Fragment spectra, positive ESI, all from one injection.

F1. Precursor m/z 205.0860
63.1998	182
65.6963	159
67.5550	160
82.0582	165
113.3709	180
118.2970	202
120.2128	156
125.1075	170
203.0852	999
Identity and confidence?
Best ion formula, uncertain: C12H13O3+. A better scan would help confirm this. Much of the strong signal is not assigned to this ion. RT = 1549 s Energy setting: 21.

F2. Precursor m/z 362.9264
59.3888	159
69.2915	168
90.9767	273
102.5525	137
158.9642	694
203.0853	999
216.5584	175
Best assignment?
Likely salt cluster ion: C5H5O10Na6+. RT = 1550 s Energy setting: 21.

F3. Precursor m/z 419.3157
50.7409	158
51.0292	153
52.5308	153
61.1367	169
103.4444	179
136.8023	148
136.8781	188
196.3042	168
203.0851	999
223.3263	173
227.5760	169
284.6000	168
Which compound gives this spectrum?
Best ion formula, uncertain: C26H43O4+. Much of the strong signal is not assigned to this ion. The spectrum may be mixed. RT = 1551 s Energy setting: 21.

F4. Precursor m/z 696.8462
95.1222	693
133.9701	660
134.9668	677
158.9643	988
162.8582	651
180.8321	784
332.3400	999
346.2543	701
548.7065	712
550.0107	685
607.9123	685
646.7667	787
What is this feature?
Reads as inorganic or metal-containing ion. RT = 1552 s Energy setting: 21.

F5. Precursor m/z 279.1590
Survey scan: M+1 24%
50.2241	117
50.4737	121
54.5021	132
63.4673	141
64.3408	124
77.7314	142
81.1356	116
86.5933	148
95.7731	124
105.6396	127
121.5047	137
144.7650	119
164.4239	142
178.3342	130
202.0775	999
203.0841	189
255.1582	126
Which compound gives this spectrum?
Best ion formula, uncertain: C16H23O4+. Much of the strong signal is not assigned to this ion. RT = 1553 s Energy setting: 21.

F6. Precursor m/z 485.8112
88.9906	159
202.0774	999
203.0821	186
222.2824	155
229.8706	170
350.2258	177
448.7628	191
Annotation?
Reads as inorganic or metal-containing ion. A better scan would help confirm this. RT = 1553 s Energy setting: 21.

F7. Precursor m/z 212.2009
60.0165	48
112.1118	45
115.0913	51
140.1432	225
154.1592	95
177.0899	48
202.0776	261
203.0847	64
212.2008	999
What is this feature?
Fragment formulas: 154.1592 C10H20N+, 140.1432 C9H18N+, 112.1118 C7H14N+. Best ion formula, uncertain: C13H26NO+. RT = 1554 s Energy setting: 21.

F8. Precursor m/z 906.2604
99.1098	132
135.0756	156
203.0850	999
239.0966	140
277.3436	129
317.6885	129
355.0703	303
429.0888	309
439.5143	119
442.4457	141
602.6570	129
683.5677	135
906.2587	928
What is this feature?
Reads as siloxane background ion. A better scan would help confirm this. RT = 1556 s Energy setting: 21.

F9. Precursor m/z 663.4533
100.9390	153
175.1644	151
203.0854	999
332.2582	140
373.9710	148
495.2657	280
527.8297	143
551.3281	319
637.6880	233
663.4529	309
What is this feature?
[M+H]+ of C42H63O4P; a weak lead is Tris(2,4-di-tert-butylphenyl)phosphate, CC(C)(C)c1ccc(OP(=O)(Oc2ccc(C(C)(C)C)cc2C(C)(C)C)Oc2ccc(C(C)(C)C)cc2C(C)(C)C)c(C(C)(C)C)c1 or something close to it. A better scan would help confirm this. RT = 1556 s Energy setting: 21.
Structure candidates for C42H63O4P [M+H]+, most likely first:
  Tris(2,4-di-tert-butylphenyl)phosphate, CC(C)(C)c1ccc(OP(=O)(Oc2ccc(C(C)(C)C)cc2C(C)(C)C)Oc2ccc(C(C)(C)C)cc2C(C)(C)C)c(C(C)(C)C)c1: 27%
  something else: 73%

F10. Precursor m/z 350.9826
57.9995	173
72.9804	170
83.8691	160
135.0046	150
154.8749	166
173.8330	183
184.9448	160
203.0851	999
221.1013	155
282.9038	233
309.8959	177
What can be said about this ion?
Reads as inorganic or metal-containing ion. A better scan would help confirm this. The spectrum may be mixed. RT = 1557 s Energy setting: 21.

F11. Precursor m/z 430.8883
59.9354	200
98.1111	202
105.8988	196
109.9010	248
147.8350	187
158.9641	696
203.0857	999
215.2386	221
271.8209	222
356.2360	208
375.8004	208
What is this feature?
Reads as inorganic or metal-containing ion. The spectrum may be mixed. RT = 1558 s Energy setting: 21.

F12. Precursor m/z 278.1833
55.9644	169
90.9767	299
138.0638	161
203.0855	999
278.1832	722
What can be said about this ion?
Best ion formula, uncertain: C17H25O3+. What was isolated is the M+1 isotope of that ion. RT = 1559 s Energy setting: 21.

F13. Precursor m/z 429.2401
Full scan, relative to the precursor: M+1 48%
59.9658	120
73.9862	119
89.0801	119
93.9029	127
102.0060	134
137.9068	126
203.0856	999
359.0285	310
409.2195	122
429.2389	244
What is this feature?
Reads as siloxane background ion. A better scan would help confirm this. RT = 1561 s Energy setting: 21.

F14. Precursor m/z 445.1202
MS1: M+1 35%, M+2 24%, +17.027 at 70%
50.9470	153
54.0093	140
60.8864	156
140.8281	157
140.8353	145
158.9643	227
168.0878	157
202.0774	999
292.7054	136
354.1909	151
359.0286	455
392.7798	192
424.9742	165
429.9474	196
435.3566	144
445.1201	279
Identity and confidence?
Reads as siloxane background ion. A better scan would help confirm this. RT = 1565 s Energy setting: 21.

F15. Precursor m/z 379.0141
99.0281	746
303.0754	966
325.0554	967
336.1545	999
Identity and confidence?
Reads as inorganic or metal-containing ion. A better scan would help confirm this. The spectrum may be mixed. RT = 1569 s Energy setting: 21.

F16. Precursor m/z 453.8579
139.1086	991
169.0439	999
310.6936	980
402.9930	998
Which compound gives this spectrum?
Reads as inorganic or metal-containing ion. A better scan would help confirm this. RT = 1569 s Energy setting: 21.

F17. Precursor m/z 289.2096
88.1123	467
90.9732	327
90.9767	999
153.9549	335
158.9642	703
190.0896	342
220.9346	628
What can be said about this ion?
Reads as inorganic or metal-containing ion. A better scan would help confirm this. The spectrum may be mixed. RT = 1575 s Energy setting: 21.

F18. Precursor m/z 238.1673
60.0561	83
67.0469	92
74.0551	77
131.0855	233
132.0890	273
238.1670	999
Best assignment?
The ion is C18H21+. What was isolated is the M+1 isotope of that ion. RT = 1577 s Energy setting: 21.

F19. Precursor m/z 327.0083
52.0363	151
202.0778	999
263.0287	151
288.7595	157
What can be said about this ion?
Best ion formula, uncertain: C9H19Cl3O4P+. A better scan would help confirm this. Much of the strong signal is not assigned to this ion. The spectrum may be mixed. RT = 1579 s Energy setting: 21.

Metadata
Organism: Homo sapiens; human cytomegalovirus
Acquired on: Thermo Orbitrap Exploris 240
Strain: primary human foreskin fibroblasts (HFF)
Method: positive mode, reversed phase C18
Material: cultured primary fibroblast cells
Time: 72 hours post infection
Treatment: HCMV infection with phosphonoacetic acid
Dose: 100 ug/mL
Title: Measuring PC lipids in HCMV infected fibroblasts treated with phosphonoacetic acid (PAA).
